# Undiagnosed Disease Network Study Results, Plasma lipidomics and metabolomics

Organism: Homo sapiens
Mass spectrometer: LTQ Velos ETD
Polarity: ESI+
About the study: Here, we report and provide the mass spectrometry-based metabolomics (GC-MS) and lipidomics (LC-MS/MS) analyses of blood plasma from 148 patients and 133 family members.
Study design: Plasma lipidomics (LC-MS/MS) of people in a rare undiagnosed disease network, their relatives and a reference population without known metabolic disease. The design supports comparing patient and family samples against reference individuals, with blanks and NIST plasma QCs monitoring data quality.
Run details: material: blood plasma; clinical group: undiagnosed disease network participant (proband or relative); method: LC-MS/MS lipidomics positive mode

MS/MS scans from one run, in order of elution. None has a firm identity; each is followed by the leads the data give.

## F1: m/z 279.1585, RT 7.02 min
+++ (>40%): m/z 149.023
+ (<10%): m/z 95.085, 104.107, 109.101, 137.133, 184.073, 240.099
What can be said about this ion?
Tentatively Dibutyl phthalate, CCCCOC(=O)c1ccccc1C(=O)OCCCC or a related isomer (C16H22O4, [M+H]+). Confidence 0.51.
Structure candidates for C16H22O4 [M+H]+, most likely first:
Dibutyl phthalate, CCCCOC(=O)c1ccccc1C(=O)OCCCC 51%
Diisobutyl phthalate, CC(C)COC(=O)c1ccccc1C(=O)OCC(C)C 7%
MEHP, CCCCC(CC)COC(=O)c1ccccc1C(=O)O 5%
none of these 37%
Annotated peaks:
m/z 149.023 C8H5O3+ loss of C8H18O
m/z 109.101 C8H13+ loss of C8H10O4

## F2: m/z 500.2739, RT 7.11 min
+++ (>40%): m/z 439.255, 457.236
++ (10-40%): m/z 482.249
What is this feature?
Ion formula C23H44NNaO7P+; adduct and structure open. A better scan would help confirm this.

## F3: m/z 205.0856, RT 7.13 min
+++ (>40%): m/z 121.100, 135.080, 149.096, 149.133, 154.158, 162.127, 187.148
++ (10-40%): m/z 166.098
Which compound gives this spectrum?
Best ion formula, uncertain: C12H13O3+.

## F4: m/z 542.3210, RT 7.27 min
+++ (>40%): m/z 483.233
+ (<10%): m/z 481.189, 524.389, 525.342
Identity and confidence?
Ion formula C26H50NNaO7P+; adduct and structure open. This ion alone may not settle the call.

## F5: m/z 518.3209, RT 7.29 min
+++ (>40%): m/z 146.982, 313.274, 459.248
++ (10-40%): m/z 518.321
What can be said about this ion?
A weak lead: LPC 16:0, C24H50NO7P, [M+Na]+. Confidence 0.64.
Annotated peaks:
m/z 518.321 precursor
m/z 459.248 C21H41NaO7P+ loss of C3H9N
m/z 313.274 C19H37O3+
m/z 146.982 C2H5NaO4P+

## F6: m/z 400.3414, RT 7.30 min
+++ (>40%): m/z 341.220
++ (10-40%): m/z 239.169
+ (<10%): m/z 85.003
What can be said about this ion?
Best ion formula, uncertain: C23H46NO4+. A better scan would help confirm this. Much of the strong signal is not assigned to this ion.

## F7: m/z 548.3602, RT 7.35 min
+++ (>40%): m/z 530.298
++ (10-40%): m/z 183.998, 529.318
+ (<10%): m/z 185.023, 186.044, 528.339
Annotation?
Best ion formula, uncertain: C28H53NO7P+. The selected precursor is its M+2 isotope peak.

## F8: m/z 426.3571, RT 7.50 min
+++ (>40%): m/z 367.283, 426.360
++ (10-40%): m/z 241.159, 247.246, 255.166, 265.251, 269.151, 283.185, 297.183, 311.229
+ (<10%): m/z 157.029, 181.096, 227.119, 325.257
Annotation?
Ion formula C25H48NO4+; adduct and structure open.

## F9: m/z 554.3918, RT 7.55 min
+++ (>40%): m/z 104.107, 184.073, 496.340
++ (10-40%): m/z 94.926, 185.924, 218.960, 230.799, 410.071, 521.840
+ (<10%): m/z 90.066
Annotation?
Best ion formula, uncertain: C26H57N3O7P+. Confidence 0.72.
Annotated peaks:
m/z 496.340 C24H51NO7P+ loss of C2H6N2
m/z 184.073 C5H15NO4P+
m/z 104.107 C5H14NO+

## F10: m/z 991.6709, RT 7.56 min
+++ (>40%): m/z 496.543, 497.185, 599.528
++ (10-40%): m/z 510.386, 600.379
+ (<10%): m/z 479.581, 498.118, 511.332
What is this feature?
Best ion formula, uncertain: C48H101N2O14P2+. Confidence 0.66.
Annotated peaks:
m/z 600.379 C28H60NO8P2+
m/z 599.528 C35H72N2O3P+
m/z 496.543 C33H70NO+

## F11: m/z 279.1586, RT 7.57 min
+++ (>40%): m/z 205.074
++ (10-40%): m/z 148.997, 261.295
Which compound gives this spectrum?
Ion formula C16H23O4+; adduct and structure open. A better scan would help confirm this. Much of the strong signal is not assigned to this ion.

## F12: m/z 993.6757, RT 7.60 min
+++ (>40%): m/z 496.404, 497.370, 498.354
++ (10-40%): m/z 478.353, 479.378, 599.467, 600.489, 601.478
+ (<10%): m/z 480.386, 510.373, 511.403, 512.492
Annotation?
Best ion formula, uncertain: C48H101N2O14P2+. The selected precursor is its M+2 isotope peak. Confidence 0.78.

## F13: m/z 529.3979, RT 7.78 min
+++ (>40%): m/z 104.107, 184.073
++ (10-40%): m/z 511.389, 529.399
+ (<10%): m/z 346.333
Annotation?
Mass differences fit H2O to 511.389. Ranked ion formulas (unconfirmed): C32H53N2O4+, score 0.73; C25H58N2O7P+, score 0.24. Top candidate: [M+H]+ of C32H52N2O4. If C32H53N2O4+: fragment formulas: 511.389 C32H51N2O3+, 104.107 C5H14NO+.

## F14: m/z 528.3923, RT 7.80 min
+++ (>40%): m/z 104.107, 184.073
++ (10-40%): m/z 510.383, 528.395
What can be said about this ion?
Mass differences fit H2O to 510.383. Small ions: 104.107 C5H14NO+. Possible markers: 104.107 (choline).

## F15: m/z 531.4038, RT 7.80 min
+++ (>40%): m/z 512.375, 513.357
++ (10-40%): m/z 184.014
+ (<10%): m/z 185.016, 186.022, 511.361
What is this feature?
Best ion formula, uncertain: C33H55O5+. A better scan would help confirm this. Much of the strong signal is not assigned to this ion.

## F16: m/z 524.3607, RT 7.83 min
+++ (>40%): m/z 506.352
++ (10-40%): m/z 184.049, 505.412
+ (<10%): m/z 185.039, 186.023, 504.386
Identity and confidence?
Ion formula C26H53NO7P+; adduct and structure open. The selected precursor is its M+2 isotope peak.
